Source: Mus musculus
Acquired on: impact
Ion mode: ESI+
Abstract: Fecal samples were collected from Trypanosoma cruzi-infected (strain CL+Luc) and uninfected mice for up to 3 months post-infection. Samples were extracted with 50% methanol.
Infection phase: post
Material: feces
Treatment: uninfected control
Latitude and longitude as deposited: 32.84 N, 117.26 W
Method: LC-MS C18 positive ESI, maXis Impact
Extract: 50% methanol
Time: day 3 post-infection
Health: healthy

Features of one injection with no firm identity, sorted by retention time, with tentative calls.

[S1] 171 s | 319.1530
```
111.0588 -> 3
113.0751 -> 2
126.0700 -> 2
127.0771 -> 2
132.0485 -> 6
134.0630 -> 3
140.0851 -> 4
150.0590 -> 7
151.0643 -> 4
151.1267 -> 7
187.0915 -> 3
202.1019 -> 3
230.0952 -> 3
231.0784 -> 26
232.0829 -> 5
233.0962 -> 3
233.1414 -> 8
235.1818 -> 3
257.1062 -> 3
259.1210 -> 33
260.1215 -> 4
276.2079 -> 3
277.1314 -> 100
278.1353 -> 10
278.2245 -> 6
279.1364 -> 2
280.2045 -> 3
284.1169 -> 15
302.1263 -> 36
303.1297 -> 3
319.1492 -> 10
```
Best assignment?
Tentative composition C14H19N6O3+.
Assigned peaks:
  302.1263 C14H16N5O3+ loss of NH3
  284.1169 C14H14N5O2+ loss of H2O + NH3
  277.1314 C13H17N4O3+ loss of CH2N2
  259.1210 C13H15N4O2+ loss of CH4N2O
  233.1414 C12H17N4O+ loss of C2H2N2O2
  231.0784 C12H11N2O3+ loss of C2H8N4

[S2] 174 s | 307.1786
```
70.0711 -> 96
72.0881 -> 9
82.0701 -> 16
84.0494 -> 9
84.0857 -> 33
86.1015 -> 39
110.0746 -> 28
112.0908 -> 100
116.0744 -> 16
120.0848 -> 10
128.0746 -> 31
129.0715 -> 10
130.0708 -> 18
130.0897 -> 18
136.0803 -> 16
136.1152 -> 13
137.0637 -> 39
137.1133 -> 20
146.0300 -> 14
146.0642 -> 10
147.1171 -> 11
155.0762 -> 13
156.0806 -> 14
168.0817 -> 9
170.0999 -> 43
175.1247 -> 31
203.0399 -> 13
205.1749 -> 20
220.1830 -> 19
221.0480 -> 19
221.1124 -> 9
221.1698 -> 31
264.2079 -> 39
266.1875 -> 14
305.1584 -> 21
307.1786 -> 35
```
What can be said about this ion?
Unknown.

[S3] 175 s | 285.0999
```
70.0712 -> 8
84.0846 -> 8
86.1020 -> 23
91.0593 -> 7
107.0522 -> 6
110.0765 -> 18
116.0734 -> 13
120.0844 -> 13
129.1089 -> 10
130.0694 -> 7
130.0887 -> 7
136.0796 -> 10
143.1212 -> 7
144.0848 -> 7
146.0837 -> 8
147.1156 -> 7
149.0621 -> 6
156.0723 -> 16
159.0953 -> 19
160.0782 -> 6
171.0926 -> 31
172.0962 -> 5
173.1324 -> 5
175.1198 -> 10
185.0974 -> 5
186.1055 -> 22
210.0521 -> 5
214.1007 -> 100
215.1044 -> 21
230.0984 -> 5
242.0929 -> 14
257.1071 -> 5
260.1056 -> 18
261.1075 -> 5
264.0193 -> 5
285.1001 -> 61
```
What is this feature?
Unknown.

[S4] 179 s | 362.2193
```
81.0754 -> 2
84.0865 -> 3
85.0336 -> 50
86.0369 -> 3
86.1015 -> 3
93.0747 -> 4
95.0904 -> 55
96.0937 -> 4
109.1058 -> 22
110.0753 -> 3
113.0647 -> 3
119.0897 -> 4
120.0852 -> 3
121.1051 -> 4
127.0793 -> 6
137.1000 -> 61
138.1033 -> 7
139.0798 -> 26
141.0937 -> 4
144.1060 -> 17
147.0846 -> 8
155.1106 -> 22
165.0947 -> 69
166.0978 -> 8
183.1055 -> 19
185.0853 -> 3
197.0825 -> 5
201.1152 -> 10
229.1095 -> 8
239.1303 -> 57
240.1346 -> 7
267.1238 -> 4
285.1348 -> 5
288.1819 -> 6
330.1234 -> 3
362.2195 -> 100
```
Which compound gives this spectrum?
Tentative composition C17H32NO7+. Much of the strong signal is not assigned to this ion.

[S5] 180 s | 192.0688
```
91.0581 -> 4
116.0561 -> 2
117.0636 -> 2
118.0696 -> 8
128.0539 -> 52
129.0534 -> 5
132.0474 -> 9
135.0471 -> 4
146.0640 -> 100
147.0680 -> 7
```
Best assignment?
Tentative composition C7H14NO3S+. This spectrum alone may not be enough to confirm it.

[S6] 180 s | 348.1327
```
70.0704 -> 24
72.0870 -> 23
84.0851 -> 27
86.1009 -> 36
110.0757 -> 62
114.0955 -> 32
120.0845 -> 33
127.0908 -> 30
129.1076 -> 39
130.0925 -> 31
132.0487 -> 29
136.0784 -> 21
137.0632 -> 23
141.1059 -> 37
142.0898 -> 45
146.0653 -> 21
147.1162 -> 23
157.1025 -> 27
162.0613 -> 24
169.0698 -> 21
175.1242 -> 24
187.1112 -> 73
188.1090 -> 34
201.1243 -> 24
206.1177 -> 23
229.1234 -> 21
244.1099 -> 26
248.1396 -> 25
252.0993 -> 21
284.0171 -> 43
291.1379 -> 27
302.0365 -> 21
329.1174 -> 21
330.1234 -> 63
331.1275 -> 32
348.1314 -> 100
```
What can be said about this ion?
Mass differences fit H2O to 330.1234.

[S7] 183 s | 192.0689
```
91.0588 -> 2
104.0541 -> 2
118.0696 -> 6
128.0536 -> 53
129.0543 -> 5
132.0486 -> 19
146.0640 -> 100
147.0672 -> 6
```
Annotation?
The ion is C7H14NO3S+.

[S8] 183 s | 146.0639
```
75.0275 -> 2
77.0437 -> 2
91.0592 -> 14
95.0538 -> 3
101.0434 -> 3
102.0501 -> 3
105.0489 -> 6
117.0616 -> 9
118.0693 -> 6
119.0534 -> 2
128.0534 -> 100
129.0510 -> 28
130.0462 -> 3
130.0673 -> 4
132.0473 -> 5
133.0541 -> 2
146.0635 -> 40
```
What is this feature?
Ion C6H12NOS+, likely [M+H]+ of C6H11NOS; structure open. A better scan would help confirm this.
Assigned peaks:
  146.0635 C6H12NOS+ precursor
  128.0534 C6H10NS+ loss of H2O
  118.0693 C5H12NS+ loss of CO
  91.0592 C4H11S+ loss of C2HNO
